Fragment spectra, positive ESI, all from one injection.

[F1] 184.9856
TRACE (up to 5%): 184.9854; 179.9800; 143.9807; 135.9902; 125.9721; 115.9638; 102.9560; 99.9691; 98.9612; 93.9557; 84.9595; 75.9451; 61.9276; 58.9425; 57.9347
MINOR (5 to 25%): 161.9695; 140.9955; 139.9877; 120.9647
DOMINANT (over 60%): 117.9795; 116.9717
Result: Reads as inorganic or metal-containing ion. (p = 0.80). It comes off at 507 s.

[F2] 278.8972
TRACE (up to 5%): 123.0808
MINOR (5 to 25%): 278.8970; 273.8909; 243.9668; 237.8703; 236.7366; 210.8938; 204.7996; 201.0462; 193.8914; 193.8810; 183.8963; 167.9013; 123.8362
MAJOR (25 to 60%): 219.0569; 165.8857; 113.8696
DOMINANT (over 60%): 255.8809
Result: Reads as inorganic or metal-containing ion. (p = 0.80). It comes off at 509 s.

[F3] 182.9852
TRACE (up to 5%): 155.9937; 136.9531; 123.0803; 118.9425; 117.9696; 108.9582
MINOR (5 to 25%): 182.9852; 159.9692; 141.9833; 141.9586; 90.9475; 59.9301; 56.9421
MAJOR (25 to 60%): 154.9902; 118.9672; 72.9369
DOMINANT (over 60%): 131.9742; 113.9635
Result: Reads as inorganic or metal-containing ion. (p = 0.80). It comes off at 505 s.

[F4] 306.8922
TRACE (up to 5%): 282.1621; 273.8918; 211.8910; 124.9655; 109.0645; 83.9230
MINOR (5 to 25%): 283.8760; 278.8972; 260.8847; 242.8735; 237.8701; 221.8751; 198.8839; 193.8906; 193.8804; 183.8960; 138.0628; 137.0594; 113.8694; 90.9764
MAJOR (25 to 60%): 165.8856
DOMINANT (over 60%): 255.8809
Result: Reads as inorganic or metal-containing ion. (p = 0.80). It comes off at 513 s.

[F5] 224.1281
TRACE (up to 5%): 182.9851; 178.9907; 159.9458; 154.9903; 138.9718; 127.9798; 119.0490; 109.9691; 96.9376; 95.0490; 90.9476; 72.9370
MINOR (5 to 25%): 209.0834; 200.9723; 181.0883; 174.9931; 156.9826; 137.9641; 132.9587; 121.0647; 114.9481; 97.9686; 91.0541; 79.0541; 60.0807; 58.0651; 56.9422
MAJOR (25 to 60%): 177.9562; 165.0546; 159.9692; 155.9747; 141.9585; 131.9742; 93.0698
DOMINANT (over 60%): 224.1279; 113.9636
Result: Tentative composition C12H18NO3+. Much of the strong signal is not assigned to this ion. It comes off at 511 s.

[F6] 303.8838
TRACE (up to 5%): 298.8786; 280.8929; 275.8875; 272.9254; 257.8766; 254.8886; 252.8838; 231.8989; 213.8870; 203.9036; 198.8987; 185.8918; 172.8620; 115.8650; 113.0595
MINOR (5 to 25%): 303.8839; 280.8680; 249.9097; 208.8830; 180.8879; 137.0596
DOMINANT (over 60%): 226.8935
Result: Reads as inorganic or metal-containing ion. (p = 0.80). It comes off at 510 s.

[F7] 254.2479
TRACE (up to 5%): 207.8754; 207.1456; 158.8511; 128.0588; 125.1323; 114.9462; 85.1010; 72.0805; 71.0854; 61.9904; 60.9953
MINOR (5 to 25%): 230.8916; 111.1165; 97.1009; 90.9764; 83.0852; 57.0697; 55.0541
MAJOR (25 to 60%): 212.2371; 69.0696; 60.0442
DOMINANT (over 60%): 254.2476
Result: Ion C16H32NO+, likely [M+H]+ of C16H31NO; structure open. (p = 0.80). It comes off at 511 s.
Peak formulas, by exact mass: 55.0541 = C4H7+; 57.0697 = C4H9+; 60.0442 = C2H6NO+; 69.0696 = C5H9+; 71.0854 = C5H11+; 83.0852 = C6H11+; 85.1010 = C6H13+; 97.1009 = C7H13+; 111.1165 = C8H15+; 125.1323 = C9H17+; 212.2371 = C14H30N+; 254.2476 = C16H32NO+ (precursor)

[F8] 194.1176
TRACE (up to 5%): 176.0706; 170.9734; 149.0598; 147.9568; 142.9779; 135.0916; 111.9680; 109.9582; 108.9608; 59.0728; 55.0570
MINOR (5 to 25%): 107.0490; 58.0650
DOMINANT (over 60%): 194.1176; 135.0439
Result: Ion C11H16NO2+, likely [M]+ of C11H16NO2; structure open. (p = 0.88). It comes off at 507 s.
Peak formulas, by exact mass: 58.0650 = C3H8N+; 107.0490 = C7H7O+; 135.0439 = C8H7O2+; 194.1176 = C11H16NO2+ (precursor)
Possible structures for C11H16NO2 [M]+ (probability): (4-carboxyphenyl)methyl-trimethylazanium, C[N+](C)(C)Cc1ccc(C(=O)O)cc1, p=57%; (3-carboxyphenyl)methyl-trimethylazanium, C[N+](C)(C)Cc1cccc(C(=O)O)c1, p=6%; other, p=37%

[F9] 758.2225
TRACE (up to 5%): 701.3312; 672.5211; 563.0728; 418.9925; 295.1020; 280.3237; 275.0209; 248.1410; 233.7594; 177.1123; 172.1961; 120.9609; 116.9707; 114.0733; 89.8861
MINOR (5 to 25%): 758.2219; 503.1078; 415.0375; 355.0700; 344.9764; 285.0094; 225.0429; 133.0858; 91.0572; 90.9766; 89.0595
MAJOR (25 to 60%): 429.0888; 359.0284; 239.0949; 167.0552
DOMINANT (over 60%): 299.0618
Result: Reads as siloxane background ion. (p = 0.95). It comes off at 514 s.

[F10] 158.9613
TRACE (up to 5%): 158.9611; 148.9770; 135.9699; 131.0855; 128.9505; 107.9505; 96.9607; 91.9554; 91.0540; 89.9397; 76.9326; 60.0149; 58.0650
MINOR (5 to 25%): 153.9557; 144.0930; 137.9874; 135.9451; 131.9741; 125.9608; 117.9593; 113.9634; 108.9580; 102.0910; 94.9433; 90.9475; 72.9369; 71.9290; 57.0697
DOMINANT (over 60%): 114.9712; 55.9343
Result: Reads as inorganic or metal-containing ion. (p = 0.80). It comes off at 515 s.

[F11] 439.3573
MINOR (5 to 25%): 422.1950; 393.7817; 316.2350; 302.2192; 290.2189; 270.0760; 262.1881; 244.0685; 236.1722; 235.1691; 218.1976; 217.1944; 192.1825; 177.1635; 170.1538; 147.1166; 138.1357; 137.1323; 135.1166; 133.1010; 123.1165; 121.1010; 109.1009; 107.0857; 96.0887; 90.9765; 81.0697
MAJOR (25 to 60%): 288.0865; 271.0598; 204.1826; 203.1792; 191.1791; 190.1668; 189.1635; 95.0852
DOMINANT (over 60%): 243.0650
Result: Composition C30H47O2+; not identified further. Much of the strong signal is not assigned to this ion. It comes off at 507 s.

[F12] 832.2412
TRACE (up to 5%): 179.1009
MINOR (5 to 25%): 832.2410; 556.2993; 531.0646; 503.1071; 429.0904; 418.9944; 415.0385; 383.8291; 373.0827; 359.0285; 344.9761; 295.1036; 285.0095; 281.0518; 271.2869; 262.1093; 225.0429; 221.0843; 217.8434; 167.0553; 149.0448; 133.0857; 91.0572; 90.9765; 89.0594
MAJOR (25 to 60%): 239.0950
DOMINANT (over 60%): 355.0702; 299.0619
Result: Reads as siloxane background ion. (p = 0.95). It comes off at 514 s.

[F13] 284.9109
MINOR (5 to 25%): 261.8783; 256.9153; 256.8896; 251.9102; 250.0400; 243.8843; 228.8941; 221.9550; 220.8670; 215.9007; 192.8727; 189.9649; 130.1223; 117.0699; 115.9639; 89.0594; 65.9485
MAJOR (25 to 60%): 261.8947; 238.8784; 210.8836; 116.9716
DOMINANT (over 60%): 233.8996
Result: Reads as inorganic or metal-containing ion. (p = 0.80). It comes off at 512 s.

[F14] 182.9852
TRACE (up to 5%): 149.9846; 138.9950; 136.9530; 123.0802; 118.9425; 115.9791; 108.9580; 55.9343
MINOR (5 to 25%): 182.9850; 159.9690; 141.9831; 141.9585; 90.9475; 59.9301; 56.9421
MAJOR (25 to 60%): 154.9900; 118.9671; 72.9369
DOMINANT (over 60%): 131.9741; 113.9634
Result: Reads as inorganic or metal-containing ion. (p = 0.80). It comes off at 511 s.

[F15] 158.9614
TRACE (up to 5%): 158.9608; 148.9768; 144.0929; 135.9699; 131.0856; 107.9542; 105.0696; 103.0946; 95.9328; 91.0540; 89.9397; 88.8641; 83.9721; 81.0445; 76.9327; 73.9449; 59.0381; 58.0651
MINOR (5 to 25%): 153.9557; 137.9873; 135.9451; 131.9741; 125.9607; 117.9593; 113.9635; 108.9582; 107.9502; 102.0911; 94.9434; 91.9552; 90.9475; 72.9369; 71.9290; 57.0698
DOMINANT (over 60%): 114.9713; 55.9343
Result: Reads as inorganic or metal-containing ion. (p = 0.80). It comes off at 509 s.

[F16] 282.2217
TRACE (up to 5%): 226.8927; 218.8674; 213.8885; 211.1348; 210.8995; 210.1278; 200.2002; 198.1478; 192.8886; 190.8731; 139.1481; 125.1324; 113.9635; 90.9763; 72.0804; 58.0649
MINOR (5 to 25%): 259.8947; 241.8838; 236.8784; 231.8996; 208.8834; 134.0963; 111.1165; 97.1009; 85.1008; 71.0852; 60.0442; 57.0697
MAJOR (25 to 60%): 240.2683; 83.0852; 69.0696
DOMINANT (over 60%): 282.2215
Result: Tentative composition C20H28N+. The call may need more than this one scan. (p = 0.79). It comes off at 513 s.
Peak formulas, by exact mass: 57.0697 = C4H9+; 69.0696 = C5H9+; 71.0852 = C5H11+; 83.0852 = C6H11+; 85.1008 = C6H13+; 97.1009 = C7H13+; 111.1165 = C8H15+; 125.1324 = C9H17+; 134.0963 = C9H12N+; 210.1278 = C15H16N+; 282.2215 = C20H28N+ (precursor)

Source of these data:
Mass spectrometer: Orbitrap Fusion Lumos
Study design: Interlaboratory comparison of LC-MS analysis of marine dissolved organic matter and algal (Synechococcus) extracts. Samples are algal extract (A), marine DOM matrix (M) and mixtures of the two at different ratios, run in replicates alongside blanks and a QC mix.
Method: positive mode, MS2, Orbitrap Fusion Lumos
Run type: pooled QC
Data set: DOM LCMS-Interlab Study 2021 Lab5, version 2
